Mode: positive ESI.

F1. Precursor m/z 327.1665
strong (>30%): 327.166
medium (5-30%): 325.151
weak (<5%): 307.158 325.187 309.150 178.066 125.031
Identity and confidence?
Neutral losses: HF to 307.158. Tentative formulas, best first: C14H23N4O5+, score 0.08. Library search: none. Observed at 2.8 min.

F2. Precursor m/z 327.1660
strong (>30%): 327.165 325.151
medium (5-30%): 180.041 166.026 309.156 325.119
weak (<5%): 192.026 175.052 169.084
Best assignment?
Neutral losses: H2O to 309.156. Tentative formulas, best first: C14H23N4O5+, score 0.47. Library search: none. Observed at 2.8 min.

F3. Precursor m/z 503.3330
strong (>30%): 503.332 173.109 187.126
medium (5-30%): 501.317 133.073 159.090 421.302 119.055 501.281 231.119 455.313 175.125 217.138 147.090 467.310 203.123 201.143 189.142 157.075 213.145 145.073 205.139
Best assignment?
Neutral losses: 2 H2O to 467.310. No formula scored well. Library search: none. Observed at 4.0 min.

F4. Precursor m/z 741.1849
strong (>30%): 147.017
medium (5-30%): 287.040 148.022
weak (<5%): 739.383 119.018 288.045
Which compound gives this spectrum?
Tentative formulas, best first: C24H39N4NaO19P+, score 0.09. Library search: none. Observed at 4.0 min.

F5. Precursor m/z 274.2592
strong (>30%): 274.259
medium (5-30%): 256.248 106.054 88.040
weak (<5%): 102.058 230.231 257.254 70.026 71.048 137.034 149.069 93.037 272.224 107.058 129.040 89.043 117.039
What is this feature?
Neutral losses: H2O to 256.248. No formula scored well. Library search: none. Observed at 4.3 min.

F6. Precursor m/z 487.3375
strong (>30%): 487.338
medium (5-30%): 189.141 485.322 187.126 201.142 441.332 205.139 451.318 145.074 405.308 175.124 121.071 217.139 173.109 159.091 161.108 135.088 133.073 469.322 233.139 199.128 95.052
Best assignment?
Fragments with one fitting formula: 161.108 C10H13N2+, 159.091 C10H11N2+. No formula scored well. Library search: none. Observed at 4.6 min.

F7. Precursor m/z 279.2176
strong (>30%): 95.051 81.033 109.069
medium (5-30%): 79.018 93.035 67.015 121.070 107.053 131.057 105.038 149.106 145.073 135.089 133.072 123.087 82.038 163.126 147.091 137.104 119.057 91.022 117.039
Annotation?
Fragments with one fitting formula: 147.091 C9H11N2+, 79.018 C5H3O+. No formula scored well. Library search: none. Observed at 5.1 min.

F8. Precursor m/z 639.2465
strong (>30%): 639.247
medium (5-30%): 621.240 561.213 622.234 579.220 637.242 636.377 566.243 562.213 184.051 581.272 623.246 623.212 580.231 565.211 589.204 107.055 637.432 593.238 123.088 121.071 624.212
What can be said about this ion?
Ion formula C35H35N4O8+; adduct and structure open. Observed at 5.1 min.

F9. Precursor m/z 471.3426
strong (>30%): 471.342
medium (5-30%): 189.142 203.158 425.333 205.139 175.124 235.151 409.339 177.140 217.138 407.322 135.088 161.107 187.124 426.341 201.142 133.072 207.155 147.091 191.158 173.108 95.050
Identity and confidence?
Fragments with one fitting formula: 173.108 C11H13N2+. No formula scored well. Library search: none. Observed at 5.2 min.

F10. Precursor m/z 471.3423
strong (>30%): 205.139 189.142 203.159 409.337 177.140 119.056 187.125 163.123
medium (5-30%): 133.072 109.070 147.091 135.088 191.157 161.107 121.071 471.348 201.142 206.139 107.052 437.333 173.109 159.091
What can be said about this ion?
Fragments with one fitting formula: 163.123 C10H15N2+, 161.107 C10H13N2+. No formula scored well. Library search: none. Observed at 5.2 min.

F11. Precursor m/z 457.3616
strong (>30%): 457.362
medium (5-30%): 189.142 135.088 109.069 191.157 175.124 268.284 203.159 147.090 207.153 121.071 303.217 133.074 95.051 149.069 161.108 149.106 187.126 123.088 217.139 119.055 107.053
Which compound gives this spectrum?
No formula scored well. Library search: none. Observed at 5.4 min.

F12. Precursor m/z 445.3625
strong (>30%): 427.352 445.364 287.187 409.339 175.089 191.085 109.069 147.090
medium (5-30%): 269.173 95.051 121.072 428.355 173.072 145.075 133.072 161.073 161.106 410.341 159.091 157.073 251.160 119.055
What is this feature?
Neutral losses: 2 H2O to 409.339. Fragments with one fitting formula: 159.091 C10H11N2+. No formula scored well. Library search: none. Observed at 5.5 min.

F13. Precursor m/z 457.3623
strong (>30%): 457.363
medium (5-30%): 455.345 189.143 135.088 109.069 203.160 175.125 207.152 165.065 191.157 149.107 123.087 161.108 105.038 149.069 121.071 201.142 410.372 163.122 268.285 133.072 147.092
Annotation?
Fragments with one fitting formula: 163.122 C10H15N2+, 161.108 C10H13N2+, 149.107 C9H13N2+. No formula scored well. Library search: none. Observed at 5.5 min.

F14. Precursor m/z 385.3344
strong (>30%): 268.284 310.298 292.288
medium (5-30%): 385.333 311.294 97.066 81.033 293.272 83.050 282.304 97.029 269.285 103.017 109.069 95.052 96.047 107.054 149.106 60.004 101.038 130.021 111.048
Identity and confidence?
Fragments with one fitting formula: 101.038 C8H5+, 97.029 C5H5O2+. No formula scored well. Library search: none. Observed at 5.5 min.

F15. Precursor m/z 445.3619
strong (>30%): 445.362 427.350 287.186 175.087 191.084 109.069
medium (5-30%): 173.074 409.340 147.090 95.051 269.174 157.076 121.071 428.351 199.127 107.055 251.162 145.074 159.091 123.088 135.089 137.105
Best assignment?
Neutral losses: H2O to 427.350, 2 H2O to 409.340. Fragments with one fitting formula: 159.091 C10H11N2+, 157.076 C10H9N2+. No formula scored well. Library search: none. Observed at 5.5 min.

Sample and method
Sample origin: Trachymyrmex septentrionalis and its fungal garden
MS platform: impact HD
Study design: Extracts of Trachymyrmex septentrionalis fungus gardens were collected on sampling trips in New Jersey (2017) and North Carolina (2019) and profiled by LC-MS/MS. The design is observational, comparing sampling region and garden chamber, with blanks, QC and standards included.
Run details: latitude and longitude as deposited: 35.86 N, 78.76 W; extract: dichloromethane:methanol 2:1; material: fungus garden
Study: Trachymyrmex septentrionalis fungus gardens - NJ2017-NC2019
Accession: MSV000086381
